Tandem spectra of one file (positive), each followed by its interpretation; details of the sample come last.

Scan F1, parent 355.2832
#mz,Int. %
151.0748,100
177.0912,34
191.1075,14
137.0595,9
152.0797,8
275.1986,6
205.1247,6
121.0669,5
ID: Tentative composition C21H39O4+. This scan alone may not settle the call. Estimated probability 0.71. Retention time: 6.6 min.
Peak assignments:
275.1986 = C18H27O2+ (C3H12O2 lost)
177.0912 = C11H13O2+
151.0748 = C9H11O2+
137.0595 = C8H9O2+

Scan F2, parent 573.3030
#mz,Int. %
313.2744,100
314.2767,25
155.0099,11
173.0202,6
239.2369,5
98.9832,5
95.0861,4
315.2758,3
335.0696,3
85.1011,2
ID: Tentative composition C25H50O12P+. Another ion of the same compound would help confirm this. Retention time: 6.8 min.

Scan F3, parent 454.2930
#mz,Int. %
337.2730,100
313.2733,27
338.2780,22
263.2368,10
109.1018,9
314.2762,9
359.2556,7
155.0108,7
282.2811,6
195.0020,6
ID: A weak lead: LPE 16:0, C21H44NO7P, [M+H]+. This scan alone may not settle the call. Estimated probability 0.58. Retention time: 7.0 min.
Peak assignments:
313.2733 = C19H37O3+
263.2368 = C18H31O+
155.0108 = C3H8O5P+

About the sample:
Source given for the study: food metagenome
Mass spectrometer: maXis
This injection: material: beverage; extract: ethanol-water (9:1); food category: beverage_nonalcoholic; setting: liquid; method: C18 reverse phase UHPLC, ESI positive, Bruker maXis impact HD
Project: GFOP - Food - Beverage - Data set 1
